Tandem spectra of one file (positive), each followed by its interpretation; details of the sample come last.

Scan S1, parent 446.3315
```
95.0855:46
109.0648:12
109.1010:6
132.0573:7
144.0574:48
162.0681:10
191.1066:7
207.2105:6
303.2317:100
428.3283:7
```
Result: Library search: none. No confident formula. Small ions: 109.1010 C8H13+, 109.0648 C7H9O+, 95.0855 C7H11+. Retention time: 458 s.

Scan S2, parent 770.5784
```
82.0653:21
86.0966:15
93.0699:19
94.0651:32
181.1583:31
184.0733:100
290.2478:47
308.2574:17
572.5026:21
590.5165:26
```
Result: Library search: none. No confident formula. Losses from the precursor: C6H12O6 to 590.5165. Small ions: 94.0651 C6H8N+, 93.0699 C7H9+, 86.0966 C5H12N+, 82.0653 C5H8N+. Retention time: 458 s.

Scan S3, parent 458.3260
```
83.0856:8 "C6H11+"
93.0699:5 "C7H9+"
95.0855:6 "C7H11+"
107.0855:5 "C8H11+"
109.0647:14 "C7H9O+"
149.1324:24 "C11H17+"
191.1063:15 "C12H15O2+"
219.2106:6 "C16H27+"
245.1532:6 "C16H21O2+"
315.2316:100 "C21H31O2+"
```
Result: [M+NH4]+ of C28H40O4; best candidate, uncertain: Jiangxienone, CC(C)C(C)C=CC(C)C1CCC2C(=CC(=O)OC3(C)CCC=CC3=O)C(=O)CCC21C. Likely class: Prenol lipids. Retention time: 461 s.
Ranked candidates for C28H40O4 [M+NH4]+: Jiangxienone, CC(C)C(C)C=CC(C)C1CCC2C(=CC(=O)OC3(C)CCC=CC3=O)C(=O)CCC21C (0.56); something else (0.44)

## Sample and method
Sample origin: Tunicata
Acquired on: 6545 Q-TOF LC/MS
Preparation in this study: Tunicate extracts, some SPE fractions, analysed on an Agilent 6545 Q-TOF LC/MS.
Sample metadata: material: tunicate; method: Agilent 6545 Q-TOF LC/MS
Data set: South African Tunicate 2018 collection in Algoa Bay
